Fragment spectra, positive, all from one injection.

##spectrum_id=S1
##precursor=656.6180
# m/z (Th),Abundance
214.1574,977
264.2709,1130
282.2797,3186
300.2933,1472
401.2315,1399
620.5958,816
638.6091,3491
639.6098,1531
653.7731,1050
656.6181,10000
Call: Ion C40H82NO5+, likely [M+H]+ of C40H81NO5; structure open. It comes off at 544 s.

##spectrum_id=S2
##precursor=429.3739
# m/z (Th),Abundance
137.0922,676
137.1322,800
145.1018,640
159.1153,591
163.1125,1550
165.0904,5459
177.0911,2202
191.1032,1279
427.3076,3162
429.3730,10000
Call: Best ion formula, uncertain: C29H49O2+. (p = 0.85). It comes off at 545 s.
Peaks:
- 429.3730 C29H49O2+ (precursor)
- 177.0911 C11H13O2+
- 165.0904 C10H13O2+
- 163.1125 C11H15O+
- 145.1018 C11H13+
- 137.1322 C10H17+

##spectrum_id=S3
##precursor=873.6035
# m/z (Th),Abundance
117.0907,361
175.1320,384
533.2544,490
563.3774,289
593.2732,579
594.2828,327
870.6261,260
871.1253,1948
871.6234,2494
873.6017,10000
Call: Low-mass fragments fit 117.0907 C6H13O2+. It comes off at 546 s.

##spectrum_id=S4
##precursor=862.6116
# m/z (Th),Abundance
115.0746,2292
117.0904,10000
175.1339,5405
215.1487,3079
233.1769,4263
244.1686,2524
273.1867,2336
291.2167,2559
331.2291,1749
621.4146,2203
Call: No annotation. It comes off at 546 s.

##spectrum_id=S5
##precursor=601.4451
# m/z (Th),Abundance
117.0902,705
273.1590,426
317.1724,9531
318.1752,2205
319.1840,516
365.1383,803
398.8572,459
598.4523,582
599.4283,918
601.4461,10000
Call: Best ion formula, uncertain: C37H61O6+. This scan alone may not settle the call. It comes off at 547 s.

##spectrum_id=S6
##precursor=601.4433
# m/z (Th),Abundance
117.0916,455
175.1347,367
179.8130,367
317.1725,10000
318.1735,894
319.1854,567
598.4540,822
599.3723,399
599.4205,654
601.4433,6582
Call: Best ion formula, uncertain: C37H61O6+. This scan alone may not settle the call. It comes off at 548 s.

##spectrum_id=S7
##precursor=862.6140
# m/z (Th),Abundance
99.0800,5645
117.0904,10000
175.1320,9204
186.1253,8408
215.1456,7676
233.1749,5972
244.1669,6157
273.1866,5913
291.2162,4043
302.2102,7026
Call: Unassigned. It comes off at 549 s.

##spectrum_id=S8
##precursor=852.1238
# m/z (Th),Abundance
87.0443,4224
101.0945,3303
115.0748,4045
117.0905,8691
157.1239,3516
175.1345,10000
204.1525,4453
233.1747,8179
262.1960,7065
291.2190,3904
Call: Low-mass fragments fit 87.0443 C4H7O2+. It comes off at 549 s.

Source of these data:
Organism: Homo sapiens
MS platform: maXis
Material: feces
Data set: Danone fermentation study
